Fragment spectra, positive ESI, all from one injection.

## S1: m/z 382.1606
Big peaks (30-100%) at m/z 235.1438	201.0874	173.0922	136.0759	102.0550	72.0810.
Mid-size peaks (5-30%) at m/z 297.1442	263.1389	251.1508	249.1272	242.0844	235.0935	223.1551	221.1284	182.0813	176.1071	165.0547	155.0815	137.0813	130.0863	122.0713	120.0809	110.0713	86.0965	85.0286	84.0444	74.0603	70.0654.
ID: [M+H]+ of C17H23N3O7; a weak lead is Ala-Glu-Tyr, CC(N)C(=O)NC(CCC(=O)O)C(=O)NC(Cc1ccc(O)cc1)C(=O)O or something close to it. Retention 0.7 min.
Chance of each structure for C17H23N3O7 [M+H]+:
Ala-Glu-Tyr, CC(N)C(=O)NC(CCC(=O)O)C(=O)NC(Cc1ccc(O)cc1)C(=O)O, p=11%
none of these, p=89%
Fragment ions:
70.0654 C4H8N+
72.0810 C4H10N+
74.0603 C3H8NO+
84.0444 C4H6NO+
85.0286 C4H5O2+
86.0965 C5H12N+
102.0550 C4H8NO2+
110.0713 C5H8N3+
120.0809 C8H10N+
122.0713 C6H8N3+
130.0863 C6H12NO2+
136.0759 C8H10NO+
155.0815 C7H11N2O2+
165.0547 C9H9O3+
173.0922 C7H13N2O3+
176.1071 C11H14NO+
182.0813 C9H12NO3+
201.0874 C8H13N2O4+ loss of C9H11NO3
221.1284 C12H17N2O2+ loss of C5H7NO5
235.0935 C8H15N2O6+ loss of C9H9NO
235.1438 C13H19N2O2+ loss of C4H5NO5
263.1389 C14H19N2O3+ loss of C3H5NO4
297.1442 C14H21N2O5+ loss of C3H3NO2

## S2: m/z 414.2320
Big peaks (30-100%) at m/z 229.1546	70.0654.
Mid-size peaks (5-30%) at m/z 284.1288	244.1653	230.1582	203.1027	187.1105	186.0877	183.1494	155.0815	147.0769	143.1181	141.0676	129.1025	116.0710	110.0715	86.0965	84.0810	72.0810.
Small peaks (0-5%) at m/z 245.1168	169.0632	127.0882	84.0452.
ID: Low-mass fragments fit 116.0710 C5H10NO2+, 86.0965 C5H12N+, 84.0810 C5H10N+, 72.0810 C4H10N+, 70.0654 C4H8N+. Possible markers: 86.0965 (leucine or isoleucine immonium), 70.0654 (proline immonium). No confident formula. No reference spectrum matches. Retention 1.5 min.

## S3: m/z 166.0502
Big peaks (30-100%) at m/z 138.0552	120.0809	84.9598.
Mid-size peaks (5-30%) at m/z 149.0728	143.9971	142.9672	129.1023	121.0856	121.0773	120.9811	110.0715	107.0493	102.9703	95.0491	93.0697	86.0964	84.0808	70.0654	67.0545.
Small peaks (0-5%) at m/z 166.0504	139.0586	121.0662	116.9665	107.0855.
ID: Ion formula probably C8H8NO3+. The call may need more than this one scan. Some main peaks are unassigned, so the spectrum may be mixed. Retention 1.5 min.

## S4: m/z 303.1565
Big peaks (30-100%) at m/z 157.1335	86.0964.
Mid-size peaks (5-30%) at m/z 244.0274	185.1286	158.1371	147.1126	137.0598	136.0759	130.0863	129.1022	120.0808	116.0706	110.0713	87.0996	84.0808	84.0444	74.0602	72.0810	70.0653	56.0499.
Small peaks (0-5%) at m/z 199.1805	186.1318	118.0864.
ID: Low-mass fragments fit 147.1126 C6H15N2O2+, 120.0808 C8H10N+, 116.0706 C5H10NO2+, 86.0964 C5H12N+, 84.0808 C5H10N+, 84.0444 C4H6NO+, 74.0602 C3H8NO+, 72.0810 C4H10N+, 70.0653 C4H8N+, 56.0499 C3H6N+. Possible markers: 120.0808 (phenylalanine immonium), 86.0964 (leucine or isoleucine immonium), 70.0653 (proline immonium). Candidate ion formulas, none certain: C14H19N6O2+ (89% of fragment height). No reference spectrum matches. Retention 1.7 min.

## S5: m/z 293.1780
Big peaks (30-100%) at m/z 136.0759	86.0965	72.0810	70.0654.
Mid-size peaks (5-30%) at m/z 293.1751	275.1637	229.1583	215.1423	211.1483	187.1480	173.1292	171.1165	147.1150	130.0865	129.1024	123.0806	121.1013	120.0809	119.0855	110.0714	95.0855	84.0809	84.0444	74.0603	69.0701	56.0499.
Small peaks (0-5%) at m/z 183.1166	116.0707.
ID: Low-mass fragments fit 171.1165 C13H15+, 121.1013 C9H13+, 120.0809 C8H10N+, 119.0855 C9H11+, 95.0855 C7H11+, 86.0965 C5H12N+, 84.0809 C5H10N+, 84.0444 C4H6NO+, 74.0603 C3H8NO+, 72.0810 C4H10N+, 70.0654 C4H8N+, 69.0701 C5H9+, 56.0499 C3H6N+. Possible markers: 120.0809 (phenylalanine immonium), 86.0965 (leucine or isoleucine immonium), 84.0809 (lysine or pipecolate immonium). Candidate ion formulas, none certain: C17H26ClN2+ (60% of fragment height). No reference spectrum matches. Retention 1.9 min.

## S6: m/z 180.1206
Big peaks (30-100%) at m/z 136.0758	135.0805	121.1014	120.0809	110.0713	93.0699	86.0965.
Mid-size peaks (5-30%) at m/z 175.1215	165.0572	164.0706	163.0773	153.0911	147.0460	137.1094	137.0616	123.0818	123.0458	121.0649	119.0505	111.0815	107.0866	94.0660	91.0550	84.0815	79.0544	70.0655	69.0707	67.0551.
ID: No confident formula. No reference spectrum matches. Retention 2.1 min.

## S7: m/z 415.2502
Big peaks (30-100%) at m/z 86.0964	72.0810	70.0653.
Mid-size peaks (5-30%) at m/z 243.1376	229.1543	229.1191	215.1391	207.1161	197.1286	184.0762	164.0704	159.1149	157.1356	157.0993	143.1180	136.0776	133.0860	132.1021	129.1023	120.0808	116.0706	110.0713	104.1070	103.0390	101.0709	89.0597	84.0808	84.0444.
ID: Low-mass fragments fit 120.0808 C8H10N+, 116.0706 C5H10NO2+, 104.1070 C5H14NO+, 103.0390 C4H7O3+, 101.0709 C4H9N2O+, 89.0597 C4H9O2+, 86.0964 C5H12N+, 84.0808 C5H10N+, 84.0444 C4H6NO+, 72.0810 C4H10N+, 70.0653 C4H8N+. Possible markers: 89.0597 (polyethylene glycol unit), 70.0653 (proline immonium). No confident formula. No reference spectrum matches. Retention 2.2 min.

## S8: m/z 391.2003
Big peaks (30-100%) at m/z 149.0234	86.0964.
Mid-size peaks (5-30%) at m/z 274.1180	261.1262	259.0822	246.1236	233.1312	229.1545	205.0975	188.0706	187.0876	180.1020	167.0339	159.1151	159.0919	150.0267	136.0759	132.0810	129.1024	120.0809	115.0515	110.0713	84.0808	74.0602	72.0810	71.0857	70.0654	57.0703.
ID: Low-mass fragments fit 159.0919 C10H11N2+, 132.0810 C9H10N+, 120.0809 C8H10N+, 86.0964 C5H12N+, 84.0808 C5H10N+, 74.0602 C3H8NO+, 72.0810 C4H10N+, 71.0857 C5H11+, 70.0654 C4H8N+, 57.0703 C4H9+. Possible markers: 120.0809 (phenylalanine immonium), 86.0964 (leucine or isoleucine immonium), 70.0654 (proline immonium). No confident formula. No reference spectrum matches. Retention 2.4 min.

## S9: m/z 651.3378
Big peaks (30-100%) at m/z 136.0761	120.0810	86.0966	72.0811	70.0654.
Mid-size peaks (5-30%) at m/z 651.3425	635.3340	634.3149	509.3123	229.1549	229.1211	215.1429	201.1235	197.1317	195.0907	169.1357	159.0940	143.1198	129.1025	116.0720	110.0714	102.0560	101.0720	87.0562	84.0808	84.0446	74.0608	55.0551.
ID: Neutral losses: NH3 to 634.3149. Low-mass fragments fit 136.0761 C8H10NO+, 120.0810 C8H10N+, 102.0560 C4H8NO2+, 101.0720 C4H9N2O+, 87.0562 C3H7N2O+, 86.0966 C5H12N+, 84.0808 C5H10N+, 84.0446 C4H6NO+, 74.0608 C3H8NO+, 72.0811 C4H10N+, 70.0654 C4H8N+, 55.0551 C4H7+. Possible markers: 136.0761 (tyrosine immonium), 120.0810 (phenylalanine immonium), 86.0966 (leucine or isoleucine immonium). Candidate ion formulas, none certain: C35H47N4O8+ (91% of fragment height). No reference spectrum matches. Retention 2.7 min.

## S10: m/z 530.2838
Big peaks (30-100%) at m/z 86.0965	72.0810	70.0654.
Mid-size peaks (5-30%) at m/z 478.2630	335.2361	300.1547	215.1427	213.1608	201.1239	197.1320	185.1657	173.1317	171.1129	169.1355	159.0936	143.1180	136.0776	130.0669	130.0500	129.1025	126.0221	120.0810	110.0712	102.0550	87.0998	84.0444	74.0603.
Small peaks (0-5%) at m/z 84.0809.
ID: Low-mass fragments fit 130.0500 C5H8NO3+, 120.0810 C8H10N+, 102.0550 C4H8NO2+, 86.0965 C5H12N+, 84.0444 C4H6NO+, 74.0603 C3H8NO+, 72.0810 C4H10N+, 70.0654 C4H8N+. Possible markers: 120.0810 (phenylalanine immonium), 86.0965 (leucine or isoleucine immonium), 70.0654 (proline immonium). No confident formula. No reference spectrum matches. Retention 2.7 min.

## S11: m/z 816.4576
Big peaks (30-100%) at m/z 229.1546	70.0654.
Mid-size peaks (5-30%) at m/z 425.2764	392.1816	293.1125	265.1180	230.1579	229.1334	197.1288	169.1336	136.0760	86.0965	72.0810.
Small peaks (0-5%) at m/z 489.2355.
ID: Low-mass fragments fit 86.0965 C5H12N+, 72.0810 C4H10N+, 70.0654 C4H8N+. Possible markers: 70.0654 (proline immonium). No confident formula. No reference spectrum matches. Retention 3.0 min.

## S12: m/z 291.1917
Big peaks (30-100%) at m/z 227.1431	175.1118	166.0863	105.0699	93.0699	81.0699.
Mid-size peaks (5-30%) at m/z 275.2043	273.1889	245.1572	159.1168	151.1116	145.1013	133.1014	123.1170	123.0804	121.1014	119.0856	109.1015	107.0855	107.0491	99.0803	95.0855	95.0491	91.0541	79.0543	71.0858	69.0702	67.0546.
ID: Low-mass fragments fit 123.1170 C9H15+, 121.1014 C9H13+, 109.1015 C8H13+, 107.0855 C8H11+, 95.0855 C7H11+, 93.0699 C7H9+, 91.0541 C7H7+, 81.0699 C6H9+, 79.0543 C6H7+, 71.0858 C5H11+, 69.0702 C5H9+, 67.0546 C5H7+. Possible markers: 91.0541 (benzyl or tropylium). No confident formula. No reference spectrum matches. Retention 3.0 min.

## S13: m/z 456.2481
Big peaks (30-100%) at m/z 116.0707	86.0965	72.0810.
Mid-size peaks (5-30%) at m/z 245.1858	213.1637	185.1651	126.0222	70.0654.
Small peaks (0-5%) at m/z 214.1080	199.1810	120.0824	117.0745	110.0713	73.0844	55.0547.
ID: Low-mass fragments fit 116.0707 C5H10NO2+, 86.0965 C5H12N+, 72.0810 C4H10N+, 70.0654 C4H8N+. Possible markers: 86.0965 (leucine or isoleucine immonium), 70.0654 (proline immonium). Candidate ion formulas, none certain: C25H34N3O5+ (85% of fragment height). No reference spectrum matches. Retention 3.0 min.

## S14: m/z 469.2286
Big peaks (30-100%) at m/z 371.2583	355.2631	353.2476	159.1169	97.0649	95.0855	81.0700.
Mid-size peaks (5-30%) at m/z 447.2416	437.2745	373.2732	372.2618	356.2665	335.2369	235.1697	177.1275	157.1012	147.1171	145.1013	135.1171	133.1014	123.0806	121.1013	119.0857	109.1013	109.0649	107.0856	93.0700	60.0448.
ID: C24H37O7S+; most likely C24H36O7S as [M+H]+. No structure assigned. Class: Steroids and steroid derivatives. Retention 4.2 min.
Fragment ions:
81.0700 C6H9+
93.0700 C7H9+
95.0855 C7H11+
97.0649 C6H9O+
107.0856 C8H11+
109.0649 C7H9O+
109.1013 C8H13+
119.0857 C9H11+
121.1013 C9H13+
123.0806 C8H11O+
133.1014 C10H13+
135.1171 C10H15+
145.1013 C11H13+
147.1171 C11H15+
157.1012 C12H13+
159.1169 C12H15+
177.1275 C12H17O+
235.1697 C15H23O2+
371.2583 C24H35O3+ loss of H2O4S
373.2732 C24H37O3+ loss of O4S

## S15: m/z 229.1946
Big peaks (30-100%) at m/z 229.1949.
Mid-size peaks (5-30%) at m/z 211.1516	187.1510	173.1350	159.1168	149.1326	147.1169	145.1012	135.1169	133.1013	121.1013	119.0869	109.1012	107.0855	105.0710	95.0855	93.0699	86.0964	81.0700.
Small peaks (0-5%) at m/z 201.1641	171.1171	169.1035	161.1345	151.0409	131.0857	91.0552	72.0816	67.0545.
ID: Neutral losses: C2H4 to 201.1641. Low-mass fragments fit 171.1171 C13H15+, 159.1168 C12H15+, 149.1326 C11H17+, 147.1169 C11H15+, 145.1012 C11H13+, 135.1169 C10H15+, 133.1013 C10H13+, 131.0857 C10H11+, 121.1013 C9H13+, 109.1012 C8H13+, 107.0855 C8H11+, 95.0855 C7H11+, 93.0699 C7H9+, 91.0552 C7H7+, 81.0700 C6H9+, 67.0545 C5H7+. Possible markers: 91.0552 (benzyl or tropylium). No confident formula. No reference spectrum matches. Retention 5.1 min.

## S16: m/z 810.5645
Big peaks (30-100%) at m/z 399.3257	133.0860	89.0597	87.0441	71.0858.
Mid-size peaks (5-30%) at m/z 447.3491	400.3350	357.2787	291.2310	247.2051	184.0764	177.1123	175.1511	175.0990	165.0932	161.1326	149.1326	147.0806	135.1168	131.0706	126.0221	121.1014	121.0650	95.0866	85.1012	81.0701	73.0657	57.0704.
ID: Low-mass fragments fit 161.1326 C12H17+, 149.1326 C11H17+, 135.1168 C10H15+, 131.0706 C6H11O3+, 121.1014 C9H13+, 95.0866 C7H11+, 89.0597 C4H9O2+, 87.0441 C4H7O2+, 85.1012 C6H13+, 81.0701 C6H9+, 73.0657 C4H9O+, 71.0858 C5H11+, 57.0704 C4H9+. Possible markers: 89.0597 (polyethylene glycol unit). No confident formula. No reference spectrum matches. Retention 5.4 min.

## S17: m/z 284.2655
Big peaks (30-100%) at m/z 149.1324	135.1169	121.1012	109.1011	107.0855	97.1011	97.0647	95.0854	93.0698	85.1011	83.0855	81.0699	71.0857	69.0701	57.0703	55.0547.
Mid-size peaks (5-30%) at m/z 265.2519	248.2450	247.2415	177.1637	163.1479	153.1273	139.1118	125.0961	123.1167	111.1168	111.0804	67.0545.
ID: Neutral losses: 2 H2O to 248.2450. Low-mass fragments fit 83.0855 C6H11+, 81.0699 C6H9+, 71.0857 C5H11+, 69.0701 C5H9+, 67.0545 C5H7+, 57.0703 C4H9+, 55.0547 C4H7+. No confident formula. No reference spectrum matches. Retention 5.5 min.

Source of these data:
Species: Mus musculus
Acquired on: Q-Exactive
Preparation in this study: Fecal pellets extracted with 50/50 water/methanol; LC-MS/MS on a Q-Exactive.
Sample: medium: high-fat diet; latitude and longitude as deposited: 32.84 N, 117.26 W; treatment: intermittent hypoxia (IHH); dose: 6 weeks; extract: 50/50 water/methanol; time: collection 13; cage: 6; material: feces; setting: In chamber; genotype: LDLR knockout
Title: Mouse Fecal Metabolites
